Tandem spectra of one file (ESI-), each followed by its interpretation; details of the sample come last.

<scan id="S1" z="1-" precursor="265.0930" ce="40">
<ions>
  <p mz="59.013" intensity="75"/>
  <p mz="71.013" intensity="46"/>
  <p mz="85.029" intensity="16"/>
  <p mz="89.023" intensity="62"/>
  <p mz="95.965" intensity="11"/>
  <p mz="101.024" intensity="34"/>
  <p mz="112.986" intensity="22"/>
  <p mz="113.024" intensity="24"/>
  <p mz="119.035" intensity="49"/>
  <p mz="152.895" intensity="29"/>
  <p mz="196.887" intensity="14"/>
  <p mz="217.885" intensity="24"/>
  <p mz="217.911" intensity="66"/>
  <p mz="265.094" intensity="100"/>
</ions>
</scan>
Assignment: Neutral losses: C6H10O4 to 119.035, C6H12O6 to 85.029. tR 3.0 min.

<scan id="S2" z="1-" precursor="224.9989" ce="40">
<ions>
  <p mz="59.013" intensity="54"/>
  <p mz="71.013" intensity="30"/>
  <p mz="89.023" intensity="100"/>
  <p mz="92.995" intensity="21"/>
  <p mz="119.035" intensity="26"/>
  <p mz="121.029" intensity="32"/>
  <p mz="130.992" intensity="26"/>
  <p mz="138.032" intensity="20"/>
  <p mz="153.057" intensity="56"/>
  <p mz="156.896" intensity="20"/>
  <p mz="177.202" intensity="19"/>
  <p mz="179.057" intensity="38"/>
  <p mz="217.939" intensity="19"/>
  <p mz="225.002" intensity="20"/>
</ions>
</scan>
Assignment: Unassigned. The spectrum may be mixed. tR 3.0 min.

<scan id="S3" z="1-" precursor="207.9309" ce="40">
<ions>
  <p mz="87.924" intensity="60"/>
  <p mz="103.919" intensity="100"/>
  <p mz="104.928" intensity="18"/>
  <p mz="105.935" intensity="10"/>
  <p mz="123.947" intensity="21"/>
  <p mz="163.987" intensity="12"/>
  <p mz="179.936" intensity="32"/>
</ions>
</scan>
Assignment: Likely inorganic or metal-containing ion. tR 3.0 min.

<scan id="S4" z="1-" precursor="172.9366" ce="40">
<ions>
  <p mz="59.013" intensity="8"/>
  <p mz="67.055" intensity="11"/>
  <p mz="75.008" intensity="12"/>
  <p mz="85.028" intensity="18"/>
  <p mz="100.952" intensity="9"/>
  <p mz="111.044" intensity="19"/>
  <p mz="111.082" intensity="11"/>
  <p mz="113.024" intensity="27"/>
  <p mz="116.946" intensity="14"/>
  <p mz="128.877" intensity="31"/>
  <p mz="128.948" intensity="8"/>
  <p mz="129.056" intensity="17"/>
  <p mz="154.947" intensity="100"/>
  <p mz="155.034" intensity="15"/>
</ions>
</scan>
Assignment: Not annotated. The spectrum may be mixed. tR 3.0 min.

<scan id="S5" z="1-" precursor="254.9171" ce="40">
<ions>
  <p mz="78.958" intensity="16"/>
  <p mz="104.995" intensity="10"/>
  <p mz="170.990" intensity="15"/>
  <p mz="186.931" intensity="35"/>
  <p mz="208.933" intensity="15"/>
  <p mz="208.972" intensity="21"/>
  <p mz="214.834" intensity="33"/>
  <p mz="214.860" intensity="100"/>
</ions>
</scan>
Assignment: Likely inorganic or metal-containing ion. The spectrum may be mixed. tR 3.0 min.

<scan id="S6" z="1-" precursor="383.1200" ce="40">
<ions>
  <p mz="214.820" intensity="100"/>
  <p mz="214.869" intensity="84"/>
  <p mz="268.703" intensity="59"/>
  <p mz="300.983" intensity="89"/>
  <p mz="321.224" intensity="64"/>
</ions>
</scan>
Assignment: Best ion formula, uncertain: C14H23O12-. This ion alone may not settle the call. Some main peaks are unassigned, so the spectrum may be mixed. tR 3.0 min.

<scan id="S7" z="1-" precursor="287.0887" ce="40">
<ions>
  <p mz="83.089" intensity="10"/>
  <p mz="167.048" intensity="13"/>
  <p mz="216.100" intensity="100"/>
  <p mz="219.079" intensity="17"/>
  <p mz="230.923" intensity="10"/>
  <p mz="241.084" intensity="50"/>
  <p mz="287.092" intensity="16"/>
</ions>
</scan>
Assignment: Best ion formula, uncertain: C11H15N2O7-. This scan alone may not settle the call. Some main peaks are unassigned, so the spectrum may be mixed. tR 3.1 min.

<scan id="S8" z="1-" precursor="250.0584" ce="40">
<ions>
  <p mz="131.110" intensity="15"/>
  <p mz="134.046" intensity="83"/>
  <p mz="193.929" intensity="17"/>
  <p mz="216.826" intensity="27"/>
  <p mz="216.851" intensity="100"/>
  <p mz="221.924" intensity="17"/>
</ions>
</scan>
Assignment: Best ion formula, uncertain: C9H8N5O4-. This scan alone may not settle the call. Some main peaks are unassigned, so the spectrum may be mixed. The spectrum may be mixed. tR 3.1 min.

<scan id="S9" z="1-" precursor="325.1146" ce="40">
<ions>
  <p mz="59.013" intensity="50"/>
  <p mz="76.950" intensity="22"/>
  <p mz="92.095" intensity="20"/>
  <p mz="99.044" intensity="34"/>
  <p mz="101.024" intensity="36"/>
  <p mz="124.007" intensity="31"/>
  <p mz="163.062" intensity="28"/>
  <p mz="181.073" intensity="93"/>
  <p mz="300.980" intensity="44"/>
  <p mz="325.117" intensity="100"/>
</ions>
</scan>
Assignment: Not annotated. tR 3.1 min.

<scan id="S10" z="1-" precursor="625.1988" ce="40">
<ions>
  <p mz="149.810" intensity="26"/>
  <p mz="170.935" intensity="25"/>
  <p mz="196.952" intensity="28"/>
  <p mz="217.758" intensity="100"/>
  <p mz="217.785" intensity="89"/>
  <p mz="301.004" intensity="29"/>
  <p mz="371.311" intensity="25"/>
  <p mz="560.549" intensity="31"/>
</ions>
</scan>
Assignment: Best ion formula, uncertain: C25H37O18-. This scan alone may not settle the call. Some main peaks are unassigned, so the spectrum may be mixed. tR 3.1 min.

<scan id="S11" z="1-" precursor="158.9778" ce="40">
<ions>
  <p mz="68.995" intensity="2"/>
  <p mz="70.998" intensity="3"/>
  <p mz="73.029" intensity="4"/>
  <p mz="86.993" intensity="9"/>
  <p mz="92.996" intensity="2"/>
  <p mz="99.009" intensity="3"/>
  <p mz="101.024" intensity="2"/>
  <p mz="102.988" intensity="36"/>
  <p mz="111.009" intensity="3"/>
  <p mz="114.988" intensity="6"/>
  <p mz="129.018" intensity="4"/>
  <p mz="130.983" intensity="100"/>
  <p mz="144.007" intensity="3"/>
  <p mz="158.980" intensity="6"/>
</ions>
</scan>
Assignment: Reads as magnesium adduct ion (MgC3H3O6-). tR 3.1 min.

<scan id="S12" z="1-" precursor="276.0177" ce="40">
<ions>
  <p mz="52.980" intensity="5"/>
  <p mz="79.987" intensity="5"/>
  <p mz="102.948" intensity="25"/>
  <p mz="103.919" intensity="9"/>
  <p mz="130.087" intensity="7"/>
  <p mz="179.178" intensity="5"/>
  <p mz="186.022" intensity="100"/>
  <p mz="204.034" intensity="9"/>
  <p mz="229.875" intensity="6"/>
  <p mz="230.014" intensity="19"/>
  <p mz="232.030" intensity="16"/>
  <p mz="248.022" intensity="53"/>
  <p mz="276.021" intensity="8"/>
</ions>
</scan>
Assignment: Ranked ion formulas (unconfirmed): C9H10NO7S- (score 0.41, explains 35%). Neutral losses: CO to 248.022. tR 3.1 min.

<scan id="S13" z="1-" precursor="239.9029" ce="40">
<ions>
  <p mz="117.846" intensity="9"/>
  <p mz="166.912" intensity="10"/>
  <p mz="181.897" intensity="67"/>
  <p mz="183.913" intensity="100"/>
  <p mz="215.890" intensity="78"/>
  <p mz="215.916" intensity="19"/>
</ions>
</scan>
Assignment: Likely inorganic or metal-containing ion. tR 3.1 min.

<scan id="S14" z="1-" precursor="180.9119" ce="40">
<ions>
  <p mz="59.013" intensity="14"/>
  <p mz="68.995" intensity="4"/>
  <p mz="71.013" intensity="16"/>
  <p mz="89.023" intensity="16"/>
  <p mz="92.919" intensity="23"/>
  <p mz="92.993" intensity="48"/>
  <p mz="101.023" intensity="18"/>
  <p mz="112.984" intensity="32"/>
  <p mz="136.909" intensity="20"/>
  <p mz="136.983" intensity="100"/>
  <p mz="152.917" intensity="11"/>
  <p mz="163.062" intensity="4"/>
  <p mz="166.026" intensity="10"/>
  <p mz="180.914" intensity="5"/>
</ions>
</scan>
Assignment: Unknown. The spectrum may be mixed. tR 3.1 min.

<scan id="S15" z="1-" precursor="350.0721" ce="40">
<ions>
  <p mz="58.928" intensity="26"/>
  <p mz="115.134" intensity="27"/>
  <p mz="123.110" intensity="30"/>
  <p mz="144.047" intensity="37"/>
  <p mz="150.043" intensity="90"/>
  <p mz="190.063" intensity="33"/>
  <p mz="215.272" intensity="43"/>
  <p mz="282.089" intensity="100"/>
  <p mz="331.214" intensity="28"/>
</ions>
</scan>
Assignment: Best ion formula, uncertain: C11H13N5NaO7-. This ion alone may not settle the call. Some main peaks are unassigned, so the spectrum may be mixed. tR 3.1 min.

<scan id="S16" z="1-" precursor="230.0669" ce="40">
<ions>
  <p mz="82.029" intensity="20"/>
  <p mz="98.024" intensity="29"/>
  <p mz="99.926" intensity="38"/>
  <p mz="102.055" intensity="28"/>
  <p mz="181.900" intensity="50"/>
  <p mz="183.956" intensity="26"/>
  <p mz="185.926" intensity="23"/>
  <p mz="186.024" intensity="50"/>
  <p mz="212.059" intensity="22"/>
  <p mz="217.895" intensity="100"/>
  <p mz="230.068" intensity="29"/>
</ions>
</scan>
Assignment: Best ion formula, uncertain: C9H12NO6-. This scan alone may not settle the call. Some main peaks are unassigned, so the spectrum may be mixed. The spectrum may be mixed. tR 3.1 min.

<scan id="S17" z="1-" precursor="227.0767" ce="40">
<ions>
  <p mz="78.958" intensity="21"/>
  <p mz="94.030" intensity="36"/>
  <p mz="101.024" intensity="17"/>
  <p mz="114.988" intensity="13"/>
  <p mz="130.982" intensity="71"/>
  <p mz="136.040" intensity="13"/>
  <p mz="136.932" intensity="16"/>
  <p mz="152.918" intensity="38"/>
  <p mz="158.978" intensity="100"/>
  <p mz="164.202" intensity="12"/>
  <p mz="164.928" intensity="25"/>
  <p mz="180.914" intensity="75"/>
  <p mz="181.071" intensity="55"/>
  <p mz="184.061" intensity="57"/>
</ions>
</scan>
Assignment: Neutral losses: CH2O2 to 181.071. The spectrum may be mixed. tR 3.1 min.

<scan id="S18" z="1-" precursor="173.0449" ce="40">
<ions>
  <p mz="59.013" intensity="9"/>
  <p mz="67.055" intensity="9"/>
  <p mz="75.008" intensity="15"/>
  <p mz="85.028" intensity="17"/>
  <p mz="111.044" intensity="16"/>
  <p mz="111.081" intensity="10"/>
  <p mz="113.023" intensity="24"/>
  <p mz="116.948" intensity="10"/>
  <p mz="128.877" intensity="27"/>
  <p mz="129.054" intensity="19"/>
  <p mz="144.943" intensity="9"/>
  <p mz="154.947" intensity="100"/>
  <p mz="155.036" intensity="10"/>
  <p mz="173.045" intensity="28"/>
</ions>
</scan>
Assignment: Best ion formula, uncertain: C7H9O5-. The spectrum may be mixed. tR 3.1 min.

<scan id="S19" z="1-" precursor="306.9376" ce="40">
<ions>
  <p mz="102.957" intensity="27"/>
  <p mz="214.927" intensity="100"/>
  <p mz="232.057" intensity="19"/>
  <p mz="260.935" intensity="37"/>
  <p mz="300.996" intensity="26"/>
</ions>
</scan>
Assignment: Likely inorganic or metal-containing ion. The spectrum may be mixed. tR 3.1 min.

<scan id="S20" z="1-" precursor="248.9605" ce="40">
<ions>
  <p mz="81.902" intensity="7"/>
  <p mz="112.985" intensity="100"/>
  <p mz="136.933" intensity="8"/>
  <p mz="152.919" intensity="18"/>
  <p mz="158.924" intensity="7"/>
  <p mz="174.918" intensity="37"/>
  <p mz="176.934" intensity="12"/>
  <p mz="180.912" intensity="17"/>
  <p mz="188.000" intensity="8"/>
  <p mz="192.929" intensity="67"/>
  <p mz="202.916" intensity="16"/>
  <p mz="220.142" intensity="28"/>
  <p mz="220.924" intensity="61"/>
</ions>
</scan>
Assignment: Likely inorganic or metal-containing ion. The spectrum may be mixed. tR 3.1 min.

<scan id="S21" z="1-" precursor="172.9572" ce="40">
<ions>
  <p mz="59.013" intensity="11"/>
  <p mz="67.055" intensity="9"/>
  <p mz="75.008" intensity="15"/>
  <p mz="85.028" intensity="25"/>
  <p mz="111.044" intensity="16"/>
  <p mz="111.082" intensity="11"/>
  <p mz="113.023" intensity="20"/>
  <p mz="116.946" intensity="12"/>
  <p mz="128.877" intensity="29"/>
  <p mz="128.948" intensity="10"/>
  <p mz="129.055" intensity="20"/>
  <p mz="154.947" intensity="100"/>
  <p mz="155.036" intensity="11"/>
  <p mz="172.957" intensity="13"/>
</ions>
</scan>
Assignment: Neutral losses: H2O to 154.947. The spectrum may be mixed. tR 3.1 min.

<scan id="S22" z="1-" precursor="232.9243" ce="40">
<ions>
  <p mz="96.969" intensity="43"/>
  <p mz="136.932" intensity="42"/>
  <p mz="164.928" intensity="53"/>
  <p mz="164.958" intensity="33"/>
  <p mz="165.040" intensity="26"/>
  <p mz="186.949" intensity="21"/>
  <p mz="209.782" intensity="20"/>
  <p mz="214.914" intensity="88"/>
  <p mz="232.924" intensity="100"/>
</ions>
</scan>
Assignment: Likely inorganic or metal-containing ion. The spectrum may be mixed. tR 3.1 min.

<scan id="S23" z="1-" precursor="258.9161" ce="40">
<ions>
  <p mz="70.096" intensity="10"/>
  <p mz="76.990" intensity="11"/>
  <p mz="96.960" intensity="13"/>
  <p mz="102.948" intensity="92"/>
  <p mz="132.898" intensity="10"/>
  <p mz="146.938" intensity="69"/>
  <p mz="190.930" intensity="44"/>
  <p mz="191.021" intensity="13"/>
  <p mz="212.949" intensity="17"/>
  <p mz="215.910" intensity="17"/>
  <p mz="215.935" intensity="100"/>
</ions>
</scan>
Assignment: Likely inorganic or metal-containing ion. tR 3.1 min.

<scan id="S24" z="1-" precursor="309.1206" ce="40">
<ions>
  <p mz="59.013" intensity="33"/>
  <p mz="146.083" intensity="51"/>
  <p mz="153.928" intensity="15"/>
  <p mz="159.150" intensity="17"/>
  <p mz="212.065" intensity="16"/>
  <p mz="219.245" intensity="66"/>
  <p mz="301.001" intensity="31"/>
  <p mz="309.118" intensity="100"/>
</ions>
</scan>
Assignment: Unknown. The spectrum may be mixed. tR 3.1 min.

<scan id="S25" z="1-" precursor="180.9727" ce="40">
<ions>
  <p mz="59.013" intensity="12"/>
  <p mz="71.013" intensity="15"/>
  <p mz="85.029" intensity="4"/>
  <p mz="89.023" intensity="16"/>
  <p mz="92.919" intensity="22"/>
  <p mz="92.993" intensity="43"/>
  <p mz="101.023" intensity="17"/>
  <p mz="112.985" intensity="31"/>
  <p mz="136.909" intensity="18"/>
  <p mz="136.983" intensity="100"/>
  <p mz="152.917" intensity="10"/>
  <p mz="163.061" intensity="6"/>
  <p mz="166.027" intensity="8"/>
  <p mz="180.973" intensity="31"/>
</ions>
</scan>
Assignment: Likely inorganic or metal-containing ion. The spectrum may be mixed. tR 3.1 min.

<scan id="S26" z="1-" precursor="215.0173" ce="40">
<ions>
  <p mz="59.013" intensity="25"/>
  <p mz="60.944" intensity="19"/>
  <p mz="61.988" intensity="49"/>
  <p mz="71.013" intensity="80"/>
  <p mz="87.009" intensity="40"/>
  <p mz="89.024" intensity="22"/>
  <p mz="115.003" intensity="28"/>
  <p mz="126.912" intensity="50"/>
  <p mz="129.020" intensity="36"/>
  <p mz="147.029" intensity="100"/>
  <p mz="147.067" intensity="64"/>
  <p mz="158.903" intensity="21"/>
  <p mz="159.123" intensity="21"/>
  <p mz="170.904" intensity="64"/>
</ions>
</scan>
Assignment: No confident match or formula. The spectrum may be mixed. tR 3.1 min.

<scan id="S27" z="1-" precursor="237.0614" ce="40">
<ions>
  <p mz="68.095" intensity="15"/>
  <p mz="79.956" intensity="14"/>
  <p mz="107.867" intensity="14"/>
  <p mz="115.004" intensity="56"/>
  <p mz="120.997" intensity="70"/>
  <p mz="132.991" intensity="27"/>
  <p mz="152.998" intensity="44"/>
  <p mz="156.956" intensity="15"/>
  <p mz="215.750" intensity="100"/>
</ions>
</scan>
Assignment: Ion formula C8H13O8-; adduct and structure open. This ion alone may not settle the call. Some main peaks are unassigned, so the spectrum may be mixed. The spectrum may be mixed. tR 3.1 min.

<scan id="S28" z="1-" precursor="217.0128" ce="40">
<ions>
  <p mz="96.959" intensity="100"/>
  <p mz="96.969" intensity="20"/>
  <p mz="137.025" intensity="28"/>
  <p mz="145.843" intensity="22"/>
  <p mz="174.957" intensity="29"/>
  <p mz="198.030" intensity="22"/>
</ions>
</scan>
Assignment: Likely inorganic or metal-containing ion. The spectrum may be mixed. tR 3.1 min.

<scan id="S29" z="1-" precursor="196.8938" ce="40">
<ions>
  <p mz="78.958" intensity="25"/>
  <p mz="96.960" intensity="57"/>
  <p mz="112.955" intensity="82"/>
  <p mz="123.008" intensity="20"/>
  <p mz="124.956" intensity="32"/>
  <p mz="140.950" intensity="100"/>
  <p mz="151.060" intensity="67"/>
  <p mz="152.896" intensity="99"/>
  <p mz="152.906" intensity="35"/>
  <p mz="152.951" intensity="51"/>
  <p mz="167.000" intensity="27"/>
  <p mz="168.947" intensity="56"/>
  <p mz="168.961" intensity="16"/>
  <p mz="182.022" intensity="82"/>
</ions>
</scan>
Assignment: Likely inorganic or metal-containing ion. The spectrum may be mixed. tR 3.1 min.

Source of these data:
Organism or sample type: Triticum aestivum
Instrument: Thermo Q Exactive HF-X Orbitrap
Strain: Zhoumai 22
Material: grain
Extract: 80% methanol
Method: negative polarity, C18
Sample: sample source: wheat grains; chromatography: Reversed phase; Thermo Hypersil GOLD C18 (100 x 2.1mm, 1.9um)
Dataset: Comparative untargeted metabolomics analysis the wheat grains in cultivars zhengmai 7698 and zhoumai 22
